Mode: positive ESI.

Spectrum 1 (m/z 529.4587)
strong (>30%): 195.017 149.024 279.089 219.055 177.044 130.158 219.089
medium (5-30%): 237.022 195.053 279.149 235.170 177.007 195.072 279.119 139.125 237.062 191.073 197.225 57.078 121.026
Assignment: Ion formula probably C35H61O3+. A better scan would help confirm this. Some main peaks are unassigned, so the spectrum may be mixed. It comes off at 9.0 min.

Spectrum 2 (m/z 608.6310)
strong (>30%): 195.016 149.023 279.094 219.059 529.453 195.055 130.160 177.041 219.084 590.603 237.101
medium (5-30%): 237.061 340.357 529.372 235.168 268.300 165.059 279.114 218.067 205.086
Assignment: Ion formula probably C40H82NO2+. Some main peaks are unassigned, so the spectrum may be mixed. It comes off at 9.0 min.

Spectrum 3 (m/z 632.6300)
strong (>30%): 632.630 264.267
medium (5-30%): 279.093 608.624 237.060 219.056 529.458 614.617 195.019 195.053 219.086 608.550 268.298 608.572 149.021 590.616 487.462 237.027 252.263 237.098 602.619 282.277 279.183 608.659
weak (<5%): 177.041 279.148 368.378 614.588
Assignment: Ion formula probably C42H82NO2+. It comes off at 9.0 min.

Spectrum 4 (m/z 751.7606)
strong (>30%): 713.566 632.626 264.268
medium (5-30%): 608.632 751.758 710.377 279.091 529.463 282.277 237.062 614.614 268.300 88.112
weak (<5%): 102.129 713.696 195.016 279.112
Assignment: Ion formula probably C48H99N2O3+. Some main peaks are unassigned, so the spectrum may be mixed. It comes off at 9.0 min.

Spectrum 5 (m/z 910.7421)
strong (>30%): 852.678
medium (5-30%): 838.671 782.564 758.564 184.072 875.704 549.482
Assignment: Ion C57H100NO7+, likely [M+NH4]+ of C57H96O7; structure open. Class: Glycerolipids. A better scan would help confirm this. Estimated probability 0.88. It comes off at 9.0 min.
Annotated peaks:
- 184.072 C9H12O4+•
- 852.678 C54H92O7+•

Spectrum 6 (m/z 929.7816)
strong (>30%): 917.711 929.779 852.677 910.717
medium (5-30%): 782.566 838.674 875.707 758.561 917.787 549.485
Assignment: Ion formula probably C57H105N2O7+. This ion alone may not settle the call. Some main peaks are unassigned, so the spectrum may be mixed. It comes off at 9.0 min.

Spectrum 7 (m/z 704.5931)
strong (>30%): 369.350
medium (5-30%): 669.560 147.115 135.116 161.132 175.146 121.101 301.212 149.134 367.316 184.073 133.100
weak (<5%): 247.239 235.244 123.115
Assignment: Likely the lipid CE 20:5;O (C47H74O3, [M+NH4]+). A better scan would help confirm this. Estimated probability 0.83. It comes off at 9.0 min.
Annotated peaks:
- 121.101 C9H13+
- 133.100 C10H13+
- 135.116 C10H15+
- 161.132 C12H17+
- 369.350 C27H45+
- 669.560 C47H73O2+ (H2O + NH3 lost)

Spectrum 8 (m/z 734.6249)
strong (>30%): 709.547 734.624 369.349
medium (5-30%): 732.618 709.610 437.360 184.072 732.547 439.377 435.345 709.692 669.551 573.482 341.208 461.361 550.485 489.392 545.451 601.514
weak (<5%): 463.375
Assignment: Ion formula probably C45H84NO6+. It comes off at 9.0 min.

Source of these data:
Organism: Homo sapiens
Material: plasma
Project: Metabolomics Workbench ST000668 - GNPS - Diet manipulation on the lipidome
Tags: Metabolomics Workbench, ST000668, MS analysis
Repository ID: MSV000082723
